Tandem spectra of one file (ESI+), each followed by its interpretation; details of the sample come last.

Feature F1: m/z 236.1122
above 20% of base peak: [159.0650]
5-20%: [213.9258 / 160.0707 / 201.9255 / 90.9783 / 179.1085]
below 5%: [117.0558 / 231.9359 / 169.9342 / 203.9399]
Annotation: [M+NH4]+ of C9H14O6, probably triacetin, CC(=O)OCC(COC(C)=O)OC(C)=O. Observed at 157 s.
Possible structures for C9H14O6 [M+NH4]+ (probability): triacetin, CC(=O)OCC(COC(C)=O)OC(C)=O: 0.72 | 1,1-diacetyloxypropan-2-yl acetate, CC(=O)OC(C)C(OC(C)=O)OC(C)=O: 0.09 | 2,2-diacetyloxypropyl acetate, CC(=O)OCC(C)(OC(C)=O)OC(C)=O: 0.04 | something else: 0.15
Annotated peaks: m/z 159.0650 C7H11O4+ loss of C2H7NO2 | m/z 117.0558 C5H9O3+ loss of C4H9NO3

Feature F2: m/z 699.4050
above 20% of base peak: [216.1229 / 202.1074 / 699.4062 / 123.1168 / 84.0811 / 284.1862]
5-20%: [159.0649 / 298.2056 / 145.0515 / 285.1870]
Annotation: By mass alone: 145.0515 C7H5N4+, 123.1168 C9H15+, 84.0811 C5H10N+. Observed at 147 s.

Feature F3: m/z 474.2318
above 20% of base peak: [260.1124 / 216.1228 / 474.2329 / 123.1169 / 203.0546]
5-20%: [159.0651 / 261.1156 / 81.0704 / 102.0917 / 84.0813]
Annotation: Best ion formula, uncertain: C22H36NO10+. Observed at 143 s.
Annotated peaks: m/z 474.2329 precursor | m/z 216.1228 C10H18NO4+ | m/z 203.0546 C8H11O6+ | m/z 159.0651 C7H11O4+ | m/z 123.1169 C9H15+ | m/z 102.0917 C5H12NO+ | m/z 84.0813 C5H10N+ | m/z 81.0704 C6H9+

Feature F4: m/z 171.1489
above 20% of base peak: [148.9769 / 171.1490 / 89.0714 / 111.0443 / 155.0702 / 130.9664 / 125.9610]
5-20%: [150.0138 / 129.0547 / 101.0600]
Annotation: Ion formula C9H19N2O+; adduct and structure open. A better scan would help confirm this. Some main peaks are unassigned, so the spectrum may be mixed. Observed at 142 s.

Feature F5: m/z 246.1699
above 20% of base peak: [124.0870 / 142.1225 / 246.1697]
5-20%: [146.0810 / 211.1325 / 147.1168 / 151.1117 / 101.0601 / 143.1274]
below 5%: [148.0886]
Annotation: Ion formula C12H24NO4+; adduct and structure open. A better scan would help confirm this. Observed at 146 s.

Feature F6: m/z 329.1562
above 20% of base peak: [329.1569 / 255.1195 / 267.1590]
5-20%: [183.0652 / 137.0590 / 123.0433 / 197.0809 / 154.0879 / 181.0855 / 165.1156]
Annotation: No confident match or formula. Observed at 164 s.

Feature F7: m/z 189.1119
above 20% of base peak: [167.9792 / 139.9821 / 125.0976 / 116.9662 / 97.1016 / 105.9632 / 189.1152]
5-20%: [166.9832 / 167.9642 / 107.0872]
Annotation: Best ion formula, uncertain: C9H17O4+. Some main peaks are unassigned, so the spectrum may be mixed. Observed at 167 s.

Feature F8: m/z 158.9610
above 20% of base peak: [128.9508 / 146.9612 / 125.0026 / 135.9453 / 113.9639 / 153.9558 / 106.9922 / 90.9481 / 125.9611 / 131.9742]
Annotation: Likely inorganic or metal-containing ion. Observed at 143 s.

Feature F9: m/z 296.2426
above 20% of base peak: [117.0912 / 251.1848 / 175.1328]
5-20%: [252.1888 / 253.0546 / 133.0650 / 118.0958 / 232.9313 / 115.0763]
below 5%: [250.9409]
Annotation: Tentatively CCOCC(C)OCC(C)OCC(C)OCC(C)O (C14H30O5, [M+NH4]+). Observed at 146 s.

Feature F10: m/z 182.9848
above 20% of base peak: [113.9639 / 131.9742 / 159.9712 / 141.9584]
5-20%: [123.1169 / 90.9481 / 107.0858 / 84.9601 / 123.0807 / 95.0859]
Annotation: Probably not a sample metabolite as such: iron adduct ion, FeC5H7N2O2+. A better scan would help confirm this. Observed at 159 s.

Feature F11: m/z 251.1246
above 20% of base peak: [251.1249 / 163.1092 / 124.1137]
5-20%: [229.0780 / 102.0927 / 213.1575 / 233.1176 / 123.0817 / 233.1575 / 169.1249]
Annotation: Best ion formula, uncertain: C12H20NaO4+. The call may need more than this one scan. Observed at 165 s.

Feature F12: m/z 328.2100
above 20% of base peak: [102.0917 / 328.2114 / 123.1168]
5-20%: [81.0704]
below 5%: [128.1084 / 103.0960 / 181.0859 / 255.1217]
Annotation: By mass alone: 123.1168 C9H15+, 102.0917 C5H12NO+, 81.0704 C6H9+. Observed at 141 s.

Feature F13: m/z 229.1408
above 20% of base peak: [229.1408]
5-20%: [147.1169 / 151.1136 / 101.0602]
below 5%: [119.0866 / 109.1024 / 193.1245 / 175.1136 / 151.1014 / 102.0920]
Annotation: Not annotated. Observed at 145 s.

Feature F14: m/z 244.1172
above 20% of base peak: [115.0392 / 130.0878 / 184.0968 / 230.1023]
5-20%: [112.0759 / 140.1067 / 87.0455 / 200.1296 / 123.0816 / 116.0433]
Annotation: Mass differences fit C2H4O2 to 184.0968, C5H8O4 to 112.0759. By mass alone: 115.0392 C5H7O3+, 112.0759 C6H10NO+. Observed at 153 s.

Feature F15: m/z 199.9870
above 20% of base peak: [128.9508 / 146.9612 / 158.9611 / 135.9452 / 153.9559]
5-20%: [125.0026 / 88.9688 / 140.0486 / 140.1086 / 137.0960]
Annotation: Likely inorganic or metal-containing ion. Observed at 154 s.

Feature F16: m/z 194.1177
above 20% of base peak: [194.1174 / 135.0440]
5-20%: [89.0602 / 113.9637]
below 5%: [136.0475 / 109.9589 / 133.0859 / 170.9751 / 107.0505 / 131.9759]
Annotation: Ion formula C11H16NO2+; adduct and structure open. A better scan would help confirm this. Observed at 145 s.
Annotated peaks: m/z 194.1174 precursor | m/z 135.0440 C8H7O2+ loss of C3H9N

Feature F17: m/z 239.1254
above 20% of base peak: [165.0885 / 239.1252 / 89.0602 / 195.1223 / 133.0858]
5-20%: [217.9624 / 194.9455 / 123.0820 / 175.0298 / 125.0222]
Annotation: Best ion formula, uncertain: C11H20NaO4+. Observed at 171 s.
Annotated peaks: m/z 239.1252 precursor | m/z 165.0885 C8H14NaO2+ loss of C3H6O2 | m/z 133.0858 C6H13O3+ loss of C5H7NaO | m/z 89.0602 C4H9O2+ loss of C7H11NaO2

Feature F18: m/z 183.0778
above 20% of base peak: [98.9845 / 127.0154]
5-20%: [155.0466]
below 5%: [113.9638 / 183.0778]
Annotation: [M+H]+ of C6H15O4P; probably Triethyl phosphate, CCOP(=O)(OCC)OCC or a near isomer. Class: Organic phosphoric acids and derivatives. Observed at 168 s.
Possible structures for C6H15O4P [M+H]+ (probability): Triethyl phosphate, CCOP(=O)(OCC)OCC: 0.49 | something else: 0.51
Annotated peaks: m/z 183.0778 precursor | m/z 155.0466 C4H12O4P+ loss of C2H4 | m/z 127.0154 C2H8O4P+ loss of C4H8 | m/z 98.9845 H4O4P+ loss of C6H12

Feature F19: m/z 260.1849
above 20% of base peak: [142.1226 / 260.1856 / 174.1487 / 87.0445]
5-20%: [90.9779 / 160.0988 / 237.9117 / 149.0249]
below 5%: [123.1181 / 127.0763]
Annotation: Best ion formula, uncertain: C13H26NO4+. Observed at 159 s.
Annotated peaks: m/z 260.1856 precursor | m/z 174.1487 C9H20NO2+ loss of C4H6O2 | m/z 142.1226 C8H16NO+ loss of C5H10O3 | m/z 127.0763 C7H11O2+ loss of C6H15NO2 | m/z 87.0445 C4H7O2+ loss of C9H19NO2

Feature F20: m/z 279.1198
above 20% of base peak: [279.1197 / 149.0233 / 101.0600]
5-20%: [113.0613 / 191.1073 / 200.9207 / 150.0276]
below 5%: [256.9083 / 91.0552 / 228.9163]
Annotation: Likely formula C13H20O5 ([M+Na]+, ion C13H20NaO5+). This ion alone may not settle the call. Observed at 160 s.
Annotated peaks: m/z 279.1197 precursor | m/z 191.1073 C12H15O2+ loss of CH5NaO3 | m/z 149.0233 C8H5O3+ loss of C5H15NaO2 | m/z 101.0600 C5H9O2+ loss of C8H11NaO3 | m/z 91.0552 C7H7+ loss of C6H13NaO5

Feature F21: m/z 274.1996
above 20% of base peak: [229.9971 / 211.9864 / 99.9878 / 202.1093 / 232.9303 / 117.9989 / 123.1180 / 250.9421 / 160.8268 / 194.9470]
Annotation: Best ion formula, uncertain: C14H28NO4+. A better scan would help confirm this. Observed at 144 s.

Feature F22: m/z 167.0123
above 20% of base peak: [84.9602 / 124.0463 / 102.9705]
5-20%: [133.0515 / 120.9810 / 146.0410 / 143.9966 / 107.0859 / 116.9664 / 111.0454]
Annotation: Likely inorganic or metal-containing ion. A better scan would help confirm this. Observed at 144 s.

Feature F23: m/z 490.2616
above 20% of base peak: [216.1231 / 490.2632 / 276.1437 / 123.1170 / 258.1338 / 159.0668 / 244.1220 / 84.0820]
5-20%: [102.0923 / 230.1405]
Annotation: Best ion formula, uncertain: C23H40NO10+. A better scan would help confirm this. Observed at 147 s.
Annotated peaks: m/z 490.2632 precursor | m/z 258.1338 C12H20NO5+ | m/z 216.1231 C10H18NO4+ | m/z 123.1170 C9H15+ | m/z 102.0923 C5H12NO+

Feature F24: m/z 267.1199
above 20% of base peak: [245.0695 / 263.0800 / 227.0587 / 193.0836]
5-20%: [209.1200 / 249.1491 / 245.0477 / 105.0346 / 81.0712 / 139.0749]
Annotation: Best ion formula, uncertain: C12H20NaO5+. A better scan would help confirm this. Some main peaks are unassigned, so the spectrum may be mixed. Observed at 166 s.

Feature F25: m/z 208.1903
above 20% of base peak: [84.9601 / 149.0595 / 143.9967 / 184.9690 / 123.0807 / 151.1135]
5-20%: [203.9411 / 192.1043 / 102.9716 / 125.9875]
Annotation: Best ion formula, uncertain: C10H26NO3+. The call may need more than this one scan. Some main peaks are unassigned, so the spectrum may be mixed. Observed at 153 s.

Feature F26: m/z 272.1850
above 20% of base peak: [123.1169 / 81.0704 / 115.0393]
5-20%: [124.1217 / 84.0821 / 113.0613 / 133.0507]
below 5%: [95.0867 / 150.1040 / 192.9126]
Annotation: Ion formula C14H26NO4+; adduct and structure open. A better scan would help confirm this. Observed at 162 s.
Annotated peaks: m/z 133.0507 C5H9O4+ loss of C9H17N | m/z 123.1169 C9H15+ loss of C5H11NO4 | m/z 115.0393 C5H7O3+ loss of C9H19NO | m/z 95.0867 C7H11+ loss of C7H15NO4 | m/z 81.0704 C6H9+ loss of C8H17NO4

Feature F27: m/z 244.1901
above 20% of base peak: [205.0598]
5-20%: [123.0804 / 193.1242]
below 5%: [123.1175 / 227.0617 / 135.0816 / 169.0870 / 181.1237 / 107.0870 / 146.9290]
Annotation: Best ion formula, uncertain: C13H26NO3+. Some main peaks are unassigned, so the spectrum may be mixed. Observed at 167 s.

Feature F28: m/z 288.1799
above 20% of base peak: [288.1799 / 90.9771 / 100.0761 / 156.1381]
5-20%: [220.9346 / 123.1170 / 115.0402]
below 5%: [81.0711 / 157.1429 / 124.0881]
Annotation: Likely formula C14H25NO5 ([M+H]+, ion C14H26NO5+). A better scan would help confirm this. Observed at 142 s.
Possible structures for C14H25NO5 [M+H]+ (probability): COC(=O)CCC(=O)OC1CC(C)(C)N(O)C(C)(C)C1: 0.07 | CC1(C)CC(OC(=O)CCCC(=O)O)CC(C)(C)N1O (in silico): 0.05 | CC(CC(=O)O)C(=O)OC1CC(C)(C)N(O)C(C)(C)C1: 0.05 | something else: 0.83
Annotated peaks: m/z 288.1799 precursor | m/z 156.1381 C9H18NO+ loss of C5H8O4 | m/z 123.1170 C9H15+ loss of C5H11NO5 | m/z 115.0402 C5H7O3+ loss of C9H19NO2 | m/z 100.0761 C5H10NO+ loss of C9H16O4 | m/z 81.0711 C6H9+

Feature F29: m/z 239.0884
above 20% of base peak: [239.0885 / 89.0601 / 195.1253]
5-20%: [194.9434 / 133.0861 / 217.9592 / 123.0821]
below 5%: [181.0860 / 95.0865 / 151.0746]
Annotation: Best ion formula, uncertain: C10H16NaO5+. A better scan would help confirm this. Observed at 151 s.

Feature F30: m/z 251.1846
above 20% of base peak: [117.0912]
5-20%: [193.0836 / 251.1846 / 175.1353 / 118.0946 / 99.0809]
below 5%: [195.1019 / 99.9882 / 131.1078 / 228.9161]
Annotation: Likely formula C12H26O5 ([M+H]+, ion C12H27O5+). A better scan would help confirm this. Observed at 148 s.
Annotated peaks: m/z 251.1846 precursor | m/z 117.0912 C6H13O2+ loss of C6H14O3 | m/z 99.0809 C6H11O+ loss of C6H16O4

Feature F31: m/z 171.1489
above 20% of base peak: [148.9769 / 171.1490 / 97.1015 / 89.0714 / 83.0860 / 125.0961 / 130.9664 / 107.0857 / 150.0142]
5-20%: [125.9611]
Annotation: Best ion formula, uncertain: C9H19N2O+. Observed at 167 s.
Possible structures for C9H18N2O [M+H]+ (probability): 1-Cyclohexyl-3-ethylurea, CCNC(=O)NC1CCCCC1: 0.23 | something else: 0.77
Annotated peaks: m/z 171.1490 precursor | m/z 125.0961 C8H13O+ loss of CH6N2 | m/z 107.0857 C8H11+ loss of CH8N2O | m/z 97.1015 C7H13+ loss of C2H6N2O | m/z 89.0714 C3H9N2O+ loss of C6H10 | m/z 83.0860 C6H11+ loss of C3H8N2O

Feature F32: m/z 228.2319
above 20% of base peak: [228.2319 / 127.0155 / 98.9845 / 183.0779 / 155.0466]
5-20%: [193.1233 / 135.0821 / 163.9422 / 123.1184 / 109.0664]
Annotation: Best ion formula, uncertain: C14H30NO+. A better scan would help confirm this. Some main peaks are unassigned, so the spectrum may be mixed. Observed at 166 s.

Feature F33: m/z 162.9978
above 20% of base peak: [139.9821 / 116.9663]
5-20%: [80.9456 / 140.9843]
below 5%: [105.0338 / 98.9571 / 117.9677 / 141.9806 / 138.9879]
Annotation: Likely inorganic or metal-containing ion. Observed at 157 s.

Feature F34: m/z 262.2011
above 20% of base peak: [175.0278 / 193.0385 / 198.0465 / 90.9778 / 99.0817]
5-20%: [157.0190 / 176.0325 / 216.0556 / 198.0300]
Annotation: Best ion formula, uncertain: C13H28NO4+. This ion alone may not settle the call. Some main peaks are unassigned, so the spectrum may be mixed. Observed at 170 s.

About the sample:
Listed for the study as a whole: Homo sapiens, environmental samples
Acquired on: Orbitrap (Q-Exactive)
Study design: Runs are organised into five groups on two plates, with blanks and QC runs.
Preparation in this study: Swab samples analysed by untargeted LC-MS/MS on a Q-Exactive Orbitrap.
Material: swab
